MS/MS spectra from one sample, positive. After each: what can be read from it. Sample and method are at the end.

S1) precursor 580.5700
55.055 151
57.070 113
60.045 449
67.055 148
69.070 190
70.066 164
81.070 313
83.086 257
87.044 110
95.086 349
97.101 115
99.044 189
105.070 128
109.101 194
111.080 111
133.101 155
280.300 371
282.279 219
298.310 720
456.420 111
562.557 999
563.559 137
A weak lead: Cer 37:1;O2, C37H73NO3, [M+H]+. Estimated probability 0.62. tR 410 s.
Peak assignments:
  55.055 C4H7+
  57.070 C4H9+
  60.045 C2H6NO+
  67.055 C5H7+
  69.070 C5H9+
  70.066 C4H8N+
  81.070 C6H9+
  83.086 C6H11+
  87.044 C4H7O2+
  95.086 C7H11+
  97.101 C7H13+
  99.044 C5H7O2+
  105.070 C8H9+
  109.101 C8H13+
  111.080 C7H11O+
  280.300 C19H38N+
  282.279 C18H36NO+
  298.310 C19H40NO+
  562.557 C37H72NO2+

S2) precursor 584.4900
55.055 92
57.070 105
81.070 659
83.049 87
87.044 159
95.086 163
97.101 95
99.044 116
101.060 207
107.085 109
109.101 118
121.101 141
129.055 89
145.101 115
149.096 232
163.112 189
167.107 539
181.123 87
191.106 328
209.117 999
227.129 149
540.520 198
Tentative formulas, best first: C34H66NO6+ 0.54. The first would be C34H62O6 as [M+NH4]+. Assuming C34H66NO6+: main product ions: 227.129 C12H19O4+, 209.117 C12H17O3+, 191.106 C12H15O2+, 181.123 C11H17O2+, 167.107 C10H15O2+, 163.112 C11H15O+, 149.096 C10H13O+, 145.101 C11H13+, 129.055 C6H9O3+, 109.101 C8H13+, 107.085 C8H11+, 101.060 C5H9O2+, 99.044 C5H7O2+, 97.101 C7H13+, 95.086 C7H11+, 87.044 C4H7O2+, 83.049 C5H7O+, 81.070 C6H9+, 57.070 C4H9+, 55.055 C4H7+. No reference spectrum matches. tR 407 s.

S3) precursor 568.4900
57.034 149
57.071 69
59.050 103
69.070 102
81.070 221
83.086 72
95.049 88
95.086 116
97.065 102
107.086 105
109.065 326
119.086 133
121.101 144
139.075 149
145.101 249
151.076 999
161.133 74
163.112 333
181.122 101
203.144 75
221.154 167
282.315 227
Low-mass fragments fit 161.133 C12H17+, 145.101 C11H13+, 119.086 C9H11+, 107.086 C8H11+, 95.086 C7H11+, 83.086 C6H11+, 81.070 C6H9+, 69.070 C5H9+, 59.050 C3H7O+, 57.071 C4H9+, 57.034 C3H5O+. Tentative formulas, best first: C34H66NO5+ 0.41. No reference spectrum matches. tR 409 s.

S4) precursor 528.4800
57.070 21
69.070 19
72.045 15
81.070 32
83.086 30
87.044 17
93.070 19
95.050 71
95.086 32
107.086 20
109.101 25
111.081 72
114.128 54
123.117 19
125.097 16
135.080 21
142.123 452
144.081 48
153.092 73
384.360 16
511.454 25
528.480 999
Tentative formulas, best first: C35H62NO2+ 0.73. Assuming C35H62NO2+: main product ions: 511.454 C35H59O2+, 153.092 C9H13O2+, 144.081 C10H10N+, 142.123 C8H16NO+, 135.080 C9H11O+, 123.117 C9H15+, 114.128 C7H16N+, 111.081 C7H11O+, 109.101 C8H13+, 107.086 C8H11+, 95.086 C7H11+, 95.050 C6H7O+, 93.070 C7H9+, 83.086 C6H11+, 81.070 C6H9+, 69.070 C5H9+, 57.070 C4H9+. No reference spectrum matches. tR 408 s.

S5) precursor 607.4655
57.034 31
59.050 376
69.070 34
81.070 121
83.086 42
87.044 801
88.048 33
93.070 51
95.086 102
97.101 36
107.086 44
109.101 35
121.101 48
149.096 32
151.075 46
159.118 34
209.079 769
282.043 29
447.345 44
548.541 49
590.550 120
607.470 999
Low-mass fragments fit 107.086 C8H11+, 95.086 C7H11+, 93.070 C7H9+, 87.044 C4H7O2+, 83.086 C6H11+, 81.070 C6H9+, 59.050 C3H7O+. No confident formula. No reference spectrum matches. tR 410 s.

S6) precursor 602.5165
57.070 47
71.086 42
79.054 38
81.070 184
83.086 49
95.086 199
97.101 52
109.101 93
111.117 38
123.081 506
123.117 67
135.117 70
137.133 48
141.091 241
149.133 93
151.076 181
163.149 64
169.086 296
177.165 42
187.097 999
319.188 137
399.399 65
Likely formula C38H64O4 ([M+NH4]+, ion C38H68NO4+). Estimated probability 0.77. tR 408 s.
Peak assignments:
  57.070 C4H9+
  71.086 C5H11+
  81.070 C6H9+
  83.086 C6H11+
  95.086 C7H11+
  97.101 C7H13+
  109.101 C8H13+
  123.117 C9H15+
  135.117 C10H15+
  137.133 C10H17+
  141.091 C8H13O2+
  149.133 C11H17+
  151.076 C9H11O2+
  163.149 C12H19+
  169.086 C9H13O3+
  177.165 C13H21+
  187.097 C9H15O4+
  399.399 C29H51+

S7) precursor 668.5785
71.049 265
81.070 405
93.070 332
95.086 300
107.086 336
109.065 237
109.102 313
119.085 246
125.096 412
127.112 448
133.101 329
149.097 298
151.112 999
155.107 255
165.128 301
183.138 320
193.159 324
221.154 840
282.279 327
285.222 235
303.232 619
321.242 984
Low-mass fragments fit 165.128 C11H17O+, 155.107 C9H15O2+, 149.097 C10H13O+, 119.085 C9H11+, 109.102 C8H13+, 107.086 C8H11+, 95.086 C7H11+, 93.070 C7H9+, 81.070 C6H9+. Tentative formulas, best first: C40H78NO6+ 0.36. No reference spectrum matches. tR 411 s.

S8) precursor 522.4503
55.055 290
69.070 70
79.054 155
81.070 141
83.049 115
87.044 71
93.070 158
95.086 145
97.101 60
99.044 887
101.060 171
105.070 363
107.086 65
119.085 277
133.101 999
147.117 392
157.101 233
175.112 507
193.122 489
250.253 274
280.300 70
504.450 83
Tentative formulas, best first: C32H60NO4+ 0.76. Assuming C32H60NO4+: fragments: 280.300 C19H38N+, 250.253 C17H32N+, 193.122 C12H17O2+, 175.112 C12H15O+, 157.101 C12H13+, 147.117 C11H15+, 119.085 C9H11+, 107.086 C8H11+, 105.070 C8H9+, 101.060 C5H9O2+, 99.044 C5H7O2+, 97.101 C7H13+, 95.086 C7H11+, 93.070 C7H9+, 87.044 C4H7O2+, 83.049 C5H7O+, 81.070 C6H9+, 79.054 C6H7+, 69.070 C5H9+, 55.055 C4H7+. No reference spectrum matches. tR 416 s.

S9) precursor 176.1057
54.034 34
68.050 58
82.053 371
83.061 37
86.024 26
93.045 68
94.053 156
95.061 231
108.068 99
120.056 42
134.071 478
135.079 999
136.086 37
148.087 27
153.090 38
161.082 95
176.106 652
Tentative composition C9H15NNaO+. Another ion of the same compound would help confirm this. Estimated probability 0.58. tR 414 s.
Peak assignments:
  68.050 C4H6N+
  135.079 C7H12NaO+
  176.106 C9H15NNaO+ (precursor)

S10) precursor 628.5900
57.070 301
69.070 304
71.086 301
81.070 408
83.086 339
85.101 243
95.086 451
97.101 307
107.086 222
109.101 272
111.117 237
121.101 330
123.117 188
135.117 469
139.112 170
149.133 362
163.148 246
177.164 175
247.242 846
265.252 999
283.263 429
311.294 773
Likely formula C38H74O5 ([M+NH4]+, ion C38H78NO5+). Estimated probability 0.86. tR 414 s.
Possible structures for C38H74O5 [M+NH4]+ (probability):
  (18-ethoxy-18-oxooctadecan-7-yl) 12-hydroxyoctadecanoate, CCCCCCC(O)CCCCCCCCCCC(=O)OC(CCCCCC)CCCCCCCCCCC(=O)OCC: 11%
  other: 89%
Peak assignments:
  57.070 C4H9+
  69.070 C5H9+
  71.086 C5H11+
  81.070 C6H9+
  83.086 C6H11+
  85.101 C6H13+
  95.086 C7H11+
  97.101 C7H13+
  107.086 C8H11+
  109.101 C8H13+
  111.117 C8H15+
  123.117 C9H15+
  135.117 C10H15+
  139.112 C9H15O+
  149.133 C11H17+
  163.148 C12H19+
  177.164 C13H21+
  247.242 C18H31+
  265.252 C18H33O+
  283.263 C18H35O2+
  311.294 C20H39O2+

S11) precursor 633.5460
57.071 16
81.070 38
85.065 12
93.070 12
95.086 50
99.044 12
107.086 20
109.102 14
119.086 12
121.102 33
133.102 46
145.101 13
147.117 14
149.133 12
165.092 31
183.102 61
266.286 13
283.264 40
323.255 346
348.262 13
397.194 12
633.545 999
Tentative composition C40H73O5+. This scan alone may not settle the call. tR 414 s.

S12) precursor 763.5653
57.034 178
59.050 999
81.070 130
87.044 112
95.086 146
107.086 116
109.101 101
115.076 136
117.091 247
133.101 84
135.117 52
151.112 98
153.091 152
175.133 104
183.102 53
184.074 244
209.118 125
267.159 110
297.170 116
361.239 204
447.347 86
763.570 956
Low-mass fragments fit 135.117 C10H15+, 109.101 C8H13+, 107.086 C8H11+, 95.086 C7H11+, 87.044 C4H7O2+, 81.070 C6H9+, 59.050 C3H7O+, 57.034 C3H5O+. No confident formula. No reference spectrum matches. tR 408 s.

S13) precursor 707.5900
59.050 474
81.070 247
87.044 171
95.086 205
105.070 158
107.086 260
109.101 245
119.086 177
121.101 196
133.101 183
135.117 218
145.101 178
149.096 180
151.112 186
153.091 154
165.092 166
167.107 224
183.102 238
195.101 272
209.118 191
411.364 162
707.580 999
Low-mass fragments fit 145.101 C11H13+, 135.117 C10H15+, 119.086 C9H11+, 109.101 C8H13+, 107.086 C8H11+, 105.070 C8H9+, 95.086 C7H11+, 87.044 C4H7O2+, 81.070 C6H9+, 59.050 C3H7O+. No confident formula. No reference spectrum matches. tR 416 s.

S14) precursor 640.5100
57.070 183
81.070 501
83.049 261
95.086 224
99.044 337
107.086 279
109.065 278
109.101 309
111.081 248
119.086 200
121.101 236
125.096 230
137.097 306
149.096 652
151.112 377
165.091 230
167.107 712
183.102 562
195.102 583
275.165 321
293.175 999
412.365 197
Low-mass fragments fit 137.097 C9H13O+, 119.086 C9H11+, 109.101 C8H13+, 109.065 C7H9O+, 107.086 C8H11+, 95.086 C7H11+, 81.070 C6H9+, 57.070 C4H9+. No confident formula. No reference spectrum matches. tR 409 s.

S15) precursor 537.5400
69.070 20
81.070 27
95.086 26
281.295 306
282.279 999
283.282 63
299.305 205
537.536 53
Likely N-[2-(hexadecanoylamino)ethyl]hexadecanamide, CCCCCCCCCCCCCCCC(=O)NCCNC(=O)CCCCCCCCCCCCCCC or a close isomer (C34H68N2O2, [M+H]+). Likely class: Fatty Acyls. Estimated probability 0.72. tR 416 s.
Possible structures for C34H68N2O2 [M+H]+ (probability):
  N-[2-(hexadecanoylamino)ethyl]hexadecanamide, CCCCCCCCCCCCCCCC(=O)NCCNC(=O)CCCCCCCCCCCCCCC: 72%
  2-hexyl-N-[2-(2-hexyldecanoylamino)ethyl]decanamide, CCCCCCCCC(CCCCCC)C(=O)NCCNC(=O)C(CCCCCC)CCCCCCCC: 4%
  other: 24%
Peak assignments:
  281.295 C18H37N2+
  282.279 C18H36NO+
  299.305 C18H39N2O+
  537.536 C34H69N2O2+ (precursor)

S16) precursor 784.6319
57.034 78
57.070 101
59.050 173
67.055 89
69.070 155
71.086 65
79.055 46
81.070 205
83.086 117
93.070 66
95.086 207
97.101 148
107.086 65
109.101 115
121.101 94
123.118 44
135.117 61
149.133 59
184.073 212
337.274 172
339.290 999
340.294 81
Low-mass fragments fit 149.133 C11H17+, 135.117 C10H15+, 109.101 C8H13+, 107.086 C8H11+, 97.101 C7H13+, 95.086 C7H11+, 93.070 C7H9+, 83.086 C6H11+, 81.070 C6H9+, 71.086 C5H11+, 69.070 C5H9+, 67.055 C5H7+, 59.050 C3H7O+, 57.070 C4H9+, 57.034 C3H5O+. No confident formula. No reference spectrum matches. tR 410 s.

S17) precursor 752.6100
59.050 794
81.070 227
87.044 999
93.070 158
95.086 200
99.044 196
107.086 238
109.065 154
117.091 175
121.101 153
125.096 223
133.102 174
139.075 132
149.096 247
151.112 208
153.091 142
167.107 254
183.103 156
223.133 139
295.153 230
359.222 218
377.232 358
Low-mass fragments fit 107.086 C8H11+, 95.086 C7H11+, 93.070 C7H9+, 87.044 C4H7O2+, 81.070 C6H9+, 59.050 C3H7O+. No confident formula. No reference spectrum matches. tR 409 s.

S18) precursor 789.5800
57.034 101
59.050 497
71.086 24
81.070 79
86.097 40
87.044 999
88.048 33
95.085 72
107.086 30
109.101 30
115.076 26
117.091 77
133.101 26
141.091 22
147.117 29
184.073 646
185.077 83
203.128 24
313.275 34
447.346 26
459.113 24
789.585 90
Low-mass fragments fit 95.085 C7H11+, 87.044 C4H7O2+, 81.070 C6H9+, 59.050 C3H7O+, 57.034 C3H5O+. No confident formula. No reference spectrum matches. tR 410 s.

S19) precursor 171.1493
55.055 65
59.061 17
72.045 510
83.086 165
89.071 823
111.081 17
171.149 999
Tentatively 3-Cyclohexyl-1,1-dimethylurea, CN(C)C(=O)NC1CCCCC1 or a related isomer (C9H18N2O, [M+H]+). Estimated probability 0.57. tR 408 s.
Possible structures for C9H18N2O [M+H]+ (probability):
  3-Cyclohexyl-1,1-dimethylurea, CN(C)C(=O)NC1CCCCC1: 33%
  other: 67%
Peak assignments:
  55.055 C4H7+
  72.045 C3H6NO+
  83.086 C6H11+
  89.071 C3H9N2O+
  171.149 C9H19N2O+ (precursor)

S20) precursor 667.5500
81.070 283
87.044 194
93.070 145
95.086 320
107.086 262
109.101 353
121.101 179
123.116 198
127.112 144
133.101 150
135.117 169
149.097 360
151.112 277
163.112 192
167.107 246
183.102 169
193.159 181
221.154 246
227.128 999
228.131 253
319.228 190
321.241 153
Tentative formulas, best first: C40H75O7+ 0.66. The first would be C40H74O7 as [M+H]+. Assuming C40H75O7+: assigned ions: 321.241 C20H33O3+, 319.228 C20H31O3+, 227.128 C12H19O4+, 221.154 C14H21O2+, 193.159 C13H21O+, 183.102 C10H15O3+, 167.107 C10H15O2+, 163.112 C11H15O+, 151.112 C10H15O+, 149.097 C10H13O+, 135.117 C10H15+, 127.112 C8H15O+, 123.116 C9H15+, 109.101 C8H13+, 107.086 C8H11+, 95.086 C7H11+, 93.070 C7H9+, 87.044 C4H7O2+, 81.070 C6H9+. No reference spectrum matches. tR 413 s.

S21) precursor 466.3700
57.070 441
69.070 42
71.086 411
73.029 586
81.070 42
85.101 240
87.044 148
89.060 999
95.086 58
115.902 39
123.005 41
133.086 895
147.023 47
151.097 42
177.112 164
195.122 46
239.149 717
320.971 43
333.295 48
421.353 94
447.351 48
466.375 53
Low-mass fragments fit 95.086 C7H11+, 89.060 C4H9O2+, 87.044 C4H7O2+, 85.101 C6H13+, 73.029 C3H5O2+, 71.086 C5H11+, 57.070 C4H9+. No confident formula. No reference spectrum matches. tR 411 s.

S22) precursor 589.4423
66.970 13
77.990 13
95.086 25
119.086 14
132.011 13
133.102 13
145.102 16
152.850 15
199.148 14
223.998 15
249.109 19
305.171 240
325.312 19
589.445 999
Low-mass fragments fit 145.102 C11H13+, 119.086 C9H11+, 95.086 C7H11+. Tentative formulas, best first: C31H61N2O8+ 0.35. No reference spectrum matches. tR 412 s.

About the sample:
Source: Homo sapiens
MS platform: Q Exactive
This injection: clinical group: healthy; material: anal region; method: C18 positive ESI, Q Exactive; extract: ethanol-water (9:1)
Data set: Amerindians UrbanizationGradient
MassIVE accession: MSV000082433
